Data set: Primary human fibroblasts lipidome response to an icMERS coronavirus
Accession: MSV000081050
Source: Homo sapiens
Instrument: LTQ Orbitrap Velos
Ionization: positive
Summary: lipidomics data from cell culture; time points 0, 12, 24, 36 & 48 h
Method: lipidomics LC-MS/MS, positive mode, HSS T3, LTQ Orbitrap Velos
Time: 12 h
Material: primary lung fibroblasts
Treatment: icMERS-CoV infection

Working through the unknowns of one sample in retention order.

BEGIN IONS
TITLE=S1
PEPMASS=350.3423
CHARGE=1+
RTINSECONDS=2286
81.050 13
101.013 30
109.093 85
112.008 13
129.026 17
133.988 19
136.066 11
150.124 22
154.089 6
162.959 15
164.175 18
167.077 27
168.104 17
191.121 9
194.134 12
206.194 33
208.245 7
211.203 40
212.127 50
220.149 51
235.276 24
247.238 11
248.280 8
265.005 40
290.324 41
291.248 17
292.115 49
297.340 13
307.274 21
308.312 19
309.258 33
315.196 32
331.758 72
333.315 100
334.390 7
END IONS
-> Ion formula probably C23H44NO+.

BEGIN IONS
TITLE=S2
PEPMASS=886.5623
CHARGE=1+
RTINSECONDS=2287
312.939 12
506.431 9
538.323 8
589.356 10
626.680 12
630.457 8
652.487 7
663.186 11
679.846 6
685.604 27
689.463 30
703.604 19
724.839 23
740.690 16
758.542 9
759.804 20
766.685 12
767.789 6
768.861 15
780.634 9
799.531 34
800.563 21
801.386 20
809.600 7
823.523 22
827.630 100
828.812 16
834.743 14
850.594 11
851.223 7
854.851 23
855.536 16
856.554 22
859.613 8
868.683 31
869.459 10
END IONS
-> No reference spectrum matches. No formula scored well. Losses from the precursor: CH2O to 856.554, C3H2O3 to 800.563.

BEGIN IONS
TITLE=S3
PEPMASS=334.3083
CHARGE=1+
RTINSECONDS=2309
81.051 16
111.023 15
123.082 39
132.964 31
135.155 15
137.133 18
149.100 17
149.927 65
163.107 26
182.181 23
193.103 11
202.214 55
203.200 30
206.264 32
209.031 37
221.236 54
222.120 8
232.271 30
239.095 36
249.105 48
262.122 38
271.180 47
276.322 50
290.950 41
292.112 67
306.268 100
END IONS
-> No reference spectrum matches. No formula scored well.

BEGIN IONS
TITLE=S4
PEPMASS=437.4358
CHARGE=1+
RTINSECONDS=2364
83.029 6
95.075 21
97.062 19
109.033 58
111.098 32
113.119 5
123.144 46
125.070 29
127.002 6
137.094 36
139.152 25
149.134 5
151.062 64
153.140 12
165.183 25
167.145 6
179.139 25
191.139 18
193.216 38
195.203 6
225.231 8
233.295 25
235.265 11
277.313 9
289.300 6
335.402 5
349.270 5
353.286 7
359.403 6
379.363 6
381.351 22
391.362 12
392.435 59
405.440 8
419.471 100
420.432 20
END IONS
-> The ion is C29H57O2+. This scan alone may not settle the call. Much of the strong signal is not assigned to this ion.

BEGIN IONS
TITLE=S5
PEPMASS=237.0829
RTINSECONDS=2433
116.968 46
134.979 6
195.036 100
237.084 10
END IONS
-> Reads as calcium adduct ion (CaC8H21O3S+). (p = 0.93)

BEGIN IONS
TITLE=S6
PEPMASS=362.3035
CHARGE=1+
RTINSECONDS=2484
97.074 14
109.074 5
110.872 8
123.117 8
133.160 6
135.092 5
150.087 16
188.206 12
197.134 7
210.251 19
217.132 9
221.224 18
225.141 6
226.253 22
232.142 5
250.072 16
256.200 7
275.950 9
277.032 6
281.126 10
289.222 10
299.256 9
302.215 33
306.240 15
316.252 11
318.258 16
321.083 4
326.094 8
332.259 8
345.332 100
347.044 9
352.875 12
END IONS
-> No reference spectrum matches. No formula scored well. Losses from the precursor: C4H8 to 306.240. Small ions: 123.117 C9H15+.

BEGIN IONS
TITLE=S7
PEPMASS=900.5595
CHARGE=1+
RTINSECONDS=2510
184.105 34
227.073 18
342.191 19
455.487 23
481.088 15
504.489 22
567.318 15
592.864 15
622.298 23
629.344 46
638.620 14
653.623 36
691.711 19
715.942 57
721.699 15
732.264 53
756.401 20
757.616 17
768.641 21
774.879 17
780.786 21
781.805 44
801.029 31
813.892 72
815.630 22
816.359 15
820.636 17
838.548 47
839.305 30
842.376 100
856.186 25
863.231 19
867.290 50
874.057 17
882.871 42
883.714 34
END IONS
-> Ion formula probably C47H83NO13P+. Much of the strong signal is not assigned to this ion.

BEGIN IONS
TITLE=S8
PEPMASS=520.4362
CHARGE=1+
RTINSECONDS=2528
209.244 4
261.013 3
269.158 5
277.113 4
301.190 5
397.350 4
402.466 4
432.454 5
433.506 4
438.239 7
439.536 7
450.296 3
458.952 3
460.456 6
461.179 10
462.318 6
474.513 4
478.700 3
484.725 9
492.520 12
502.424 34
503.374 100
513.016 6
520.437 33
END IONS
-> Ion formula probably C32H58NO4+. Much of the strong signal is not assigned to this ion.

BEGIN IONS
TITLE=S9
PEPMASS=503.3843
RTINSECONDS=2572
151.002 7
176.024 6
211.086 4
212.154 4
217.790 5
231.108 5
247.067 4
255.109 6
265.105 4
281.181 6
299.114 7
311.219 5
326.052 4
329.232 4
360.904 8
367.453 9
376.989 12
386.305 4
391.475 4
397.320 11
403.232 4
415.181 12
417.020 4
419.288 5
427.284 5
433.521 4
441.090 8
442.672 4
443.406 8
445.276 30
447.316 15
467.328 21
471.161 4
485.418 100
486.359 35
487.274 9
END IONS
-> Ion formula probably C30H51N2O4+. This scan alone may not settle the call. Much of the strong signal is not assigned to this ion.

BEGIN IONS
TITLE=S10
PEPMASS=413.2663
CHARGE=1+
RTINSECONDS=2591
111.103 7
205.845 3
225.175 4
255.294 27
269.251 19
273.200 10
301.253 100 C21H33O+
302.222 19
309.273 5
325.273 9
328.219 3
329.246 5 C20H34NaO2+ loss of C4H4O2
340.401 4
353.411 13
355.332 7
357.323 5
377.458 5
385.399 4
394.806 19
396.336 14
END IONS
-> Ion formula probably C24H38NaO4+. (p = 0.68).
Possible structures for C24H38O4 [M+Na]+ (probability): Diisooctyl phthalate, CC(C)CCCCCOC(=O)c1ccccc1C(=O)OCCCCCC(C)C (0.06) | Dioctyl Phthalate, CCCCCCCCOC(=O)c1ccccc1C(=O)OCCCCCCCC (0.04) | not listed (0.90)

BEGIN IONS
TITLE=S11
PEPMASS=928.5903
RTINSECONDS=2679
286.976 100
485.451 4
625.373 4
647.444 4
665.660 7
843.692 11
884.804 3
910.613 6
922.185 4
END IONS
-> Ion formula probably C49H87NO13P+.

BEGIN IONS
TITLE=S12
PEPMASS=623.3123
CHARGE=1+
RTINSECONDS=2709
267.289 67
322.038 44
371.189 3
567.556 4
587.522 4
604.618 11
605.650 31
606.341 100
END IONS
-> Ion formula probably C38H43N2O6+. Much of the strong signal is not assigned to this ion.

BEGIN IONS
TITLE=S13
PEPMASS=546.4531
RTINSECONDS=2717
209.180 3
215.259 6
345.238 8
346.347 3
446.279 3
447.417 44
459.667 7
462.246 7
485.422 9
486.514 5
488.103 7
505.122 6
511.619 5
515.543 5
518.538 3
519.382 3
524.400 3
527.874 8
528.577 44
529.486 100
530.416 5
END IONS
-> Ion formula probably C34H60NO4+. This scan alone may not settle the call. Much of the strong signal is not assigned to this ion.

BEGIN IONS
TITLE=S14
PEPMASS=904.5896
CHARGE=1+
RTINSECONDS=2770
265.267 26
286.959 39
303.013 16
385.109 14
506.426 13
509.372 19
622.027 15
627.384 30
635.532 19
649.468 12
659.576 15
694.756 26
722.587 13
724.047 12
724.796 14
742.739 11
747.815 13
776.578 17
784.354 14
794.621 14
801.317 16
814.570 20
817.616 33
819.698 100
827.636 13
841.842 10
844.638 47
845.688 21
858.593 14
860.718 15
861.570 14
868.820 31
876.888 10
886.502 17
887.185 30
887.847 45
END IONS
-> Ion formula probably C47H87NO13P+. This scan alone may not settle the call.

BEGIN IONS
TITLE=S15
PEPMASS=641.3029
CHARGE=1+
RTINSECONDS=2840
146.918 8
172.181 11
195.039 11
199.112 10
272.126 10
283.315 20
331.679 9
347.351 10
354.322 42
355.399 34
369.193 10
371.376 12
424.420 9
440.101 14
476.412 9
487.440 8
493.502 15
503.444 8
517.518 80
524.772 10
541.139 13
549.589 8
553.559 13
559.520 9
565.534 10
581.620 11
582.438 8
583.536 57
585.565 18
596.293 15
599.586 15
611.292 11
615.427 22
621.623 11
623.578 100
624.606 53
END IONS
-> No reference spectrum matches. No formula scored well. Losses from the precursor: CH2O to 611.292. Small ions: 172.181 C9H22N3+.

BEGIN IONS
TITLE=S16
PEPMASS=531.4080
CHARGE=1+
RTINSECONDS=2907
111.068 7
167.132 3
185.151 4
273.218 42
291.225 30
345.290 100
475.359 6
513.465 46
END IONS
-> Ion formula probably C30H59O5S+. This scan alone may not settle the call. Much of the strong signal is not assigned to this ion.
